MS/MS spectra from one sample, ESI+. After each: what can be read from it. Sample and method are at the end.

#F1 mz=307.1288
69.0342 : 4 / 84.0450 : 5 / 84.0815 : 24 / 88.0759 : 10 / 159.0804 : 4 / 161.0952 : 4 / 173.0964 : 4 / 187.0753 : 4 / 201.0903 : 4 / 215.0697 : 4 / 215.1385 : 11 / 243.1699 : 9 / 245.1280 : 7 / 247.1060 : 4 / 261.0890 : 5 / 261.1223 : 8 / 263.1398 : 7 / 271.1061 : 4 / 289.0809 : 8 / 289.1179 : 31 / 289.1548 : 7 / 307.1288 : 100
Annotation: Ion formula C15H19N2O5+; adduct and structure open. It comes off at 1.6 min.

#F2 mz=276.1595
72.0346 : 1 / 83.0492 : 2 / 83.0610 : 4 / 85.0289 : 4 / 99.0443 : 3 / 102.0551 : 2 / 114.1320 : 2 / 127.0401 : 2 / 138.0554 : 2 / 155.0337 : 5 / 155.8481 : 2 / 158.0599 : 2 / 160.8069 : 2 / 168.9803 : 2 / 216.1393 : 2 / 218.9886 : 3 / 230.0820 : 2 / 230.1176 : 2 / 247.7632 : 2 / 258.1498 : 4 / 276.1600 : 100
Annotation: Tentative composition C16H22NO3+. It comes off at 1.5 min.
Peaks: 83.0492: C5H7O+; 85.0289: C4H5O2+; 99.0443: C5H7O2+; 102.0551: C4H8NO2+; 127.0401: C6H7O3+; 138.0554: C7H8NO2+; 158.0599: C10H8NO+; 216.1393: C14H18NO+ (loss of C2H4O2); 230.1176: C14H16NO2+ (loss of C2H6O); 258.1498: C16H20NO2+ (loss of H2O); 276.1600: C16H22NO3+ precursor

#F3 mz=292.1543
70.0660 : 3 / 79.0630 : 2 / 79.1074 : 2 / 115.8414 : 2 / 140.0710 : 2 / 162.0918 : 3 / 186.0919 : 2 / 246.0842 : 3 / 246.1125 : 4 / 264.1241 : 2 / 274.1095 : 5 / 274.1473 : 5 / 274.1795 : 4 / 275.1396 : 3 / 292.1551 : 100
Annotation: Ion formula C16H22NO4+; adduct and structure open. A better scan would help confirm this. It comes off at 1.6 min.

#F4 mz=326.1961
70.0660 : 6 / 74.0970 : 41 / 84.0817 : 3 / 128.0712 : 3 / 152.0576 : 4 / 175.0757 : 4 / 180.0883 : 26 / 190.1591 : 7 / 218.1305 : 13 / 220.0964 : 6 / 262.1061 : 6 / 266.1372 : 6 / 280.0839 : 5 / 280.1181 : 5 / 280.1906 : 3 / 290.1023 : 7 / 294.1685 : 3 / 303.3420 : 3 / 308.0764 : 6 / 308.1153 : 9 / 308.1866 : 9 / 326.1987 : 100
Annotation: Tentative composition C17H28NO5+. It comes off at 1.6 min.

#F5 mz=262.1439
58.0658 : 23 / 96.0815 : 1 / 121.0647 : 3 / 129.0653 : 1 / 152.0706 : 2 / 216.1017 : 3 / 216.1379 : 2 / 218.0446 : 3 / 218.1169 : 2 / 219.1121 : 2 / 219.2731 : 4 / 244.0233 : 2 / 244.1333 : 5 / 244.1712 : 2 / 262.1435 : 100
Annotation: Likely formula C15H19NO3 ([M+H]+, ion C15H20NO3+). It comes off at 1.5 min.
Chance of each structure for C15H19NO3 [M+H]+: Cc1cc2oc(=O)cc(CN(C)CCO)c2cc1C 0.12; Cc1cc(C)c2oc(=O)cc(CN(C)CCO)c2c1 0.07; CN(C)CC1CCc2cc3c(cc2C1=O)OCCO3 0.04; none of these 0.77
Peaks: 58.0658: C3H8N+; 96.0815: C6H10N+; 121.0647: C8H9O+; 152.0706: C8H10NO2+; 216.1017: C13H14NO2+ (loss of C2H6O); 216.1379: C14H18NO+ (loss of CH2O2); 244.1333: C15H18NO2+ (loss of H2O); 262.1435: C15H20NO3+ precursor

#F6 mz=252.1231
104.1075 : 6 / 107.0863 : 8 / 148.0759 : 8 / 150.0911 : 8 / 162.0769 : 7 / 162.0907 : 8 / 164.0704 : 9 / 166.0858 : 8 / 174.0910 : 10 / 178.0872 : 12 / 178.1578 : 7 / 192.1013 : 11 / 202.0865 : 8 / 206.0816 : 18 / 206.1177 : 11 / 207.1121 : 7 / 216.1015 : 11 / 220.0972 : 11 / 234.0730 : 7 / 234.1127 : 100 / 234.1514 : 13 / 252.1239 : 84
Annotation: Likely formula C13H17NO4 ([M+H]+, ion C13H18NO4+). It comes off at 1.5 min.
Peaks: 104.1075: C5H14NO+; 107.0863: C8H11+; 148.0759: C9H10NO+; 150.0911: C9H12NO+; 162.0769: C6H12NO4+ (loss of C7H6); 164.0704: C9H10NO2+ (loss of C4H8O2); 166.0858: C9H12NO2+ (loss of C4H6O2); 174.0910: C11H12NO+ (loss of C2H6O3); 178.0872: C10H12NO2+ (loss of C3H6O2); 202.0865: C12H12NO2+ (loss of CH6O2); 206.0816: C11H12NO3+ (loss of C2H6O); 206.1177: C12H16NO2+ (loss of CH2O2); 216.1015: C13H14NO2+ (loss of 2 H2O); 220.0972: C12H14NO3+ (loss of CH4O); 234.1127: C13H16NO3+ (loss of H2O); 252.1239: C13H18NO4+ precursor

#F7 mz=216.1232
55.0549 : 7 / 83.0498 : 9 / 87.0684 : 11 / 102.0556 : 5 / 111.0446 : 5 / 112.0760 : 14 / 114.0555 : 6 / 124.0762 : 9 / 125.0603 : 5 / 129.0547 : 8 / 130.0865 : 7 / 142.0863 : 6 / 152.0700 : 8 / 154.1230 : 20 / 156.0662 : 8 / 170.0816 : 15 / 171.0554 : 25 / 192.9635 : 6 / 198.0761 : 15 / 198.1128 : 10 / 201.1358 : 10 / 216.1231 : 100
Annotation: Ion formula C10H18NO4+; adduct and structure open. It comes off at 1.6 min.
Peaks: 55.0549: C4H7+; 83.0498: C5H7O+; 102.0556: C4H8NO2+; 111.0446: C6H7O2+; 112.0760: C6H10NO+; 114.0555: C5H8NO2+; 124.0762: C7H10NO+ (loss of C3H8O3); 125.0603: C7H9O2+ (loss of C3H9NO2); 129.0547: C6H9O3+ (loss of C4H9NO); 130.0865: C6H12NO2+ (loss of C4H6O2); 142.0863: C7H12NO2+ (loss of C3H6O2); 152.0700: C8H10NO2+ (loss of C2H8O2); 154.1230: C9H16NO+ (loss of CH2O3); 156.0662: C7H10NO3+ (loss of C3H8O); 170.0816: C8H12NO3+ (loss of C2H6O); 198.1128: C10H16NO3+ (loss of H2O); 216.1231: C10H18NO4+ precursor

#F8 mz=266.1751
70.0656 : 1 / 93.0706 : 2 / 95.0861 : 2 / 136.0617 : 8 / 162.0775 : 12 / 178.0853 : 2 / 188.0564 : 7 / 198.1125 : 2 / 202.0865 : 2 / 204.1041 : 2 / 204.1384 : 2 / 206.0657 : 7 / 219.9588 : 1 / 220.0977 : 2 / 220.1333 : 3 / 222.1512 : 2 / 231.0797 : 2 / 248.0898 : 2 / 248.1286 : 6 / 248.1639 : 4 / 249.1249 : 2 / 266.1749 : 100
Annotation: Ion formula C15H24NO3+; adduct and structure open. A better scan would help confirm this. It comes off at 1.5 min.

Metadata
Source given for the study: environmental samples
Acquired on: Q Exactive HF
Preparation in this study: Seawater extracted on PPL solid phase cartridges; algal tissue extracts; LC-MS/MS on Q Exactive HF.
Run details: water position: Benthos; extract: PPL solid phase extraction; setting: kelp forest site 1; material: seawater dissolved organic matter
Dataset: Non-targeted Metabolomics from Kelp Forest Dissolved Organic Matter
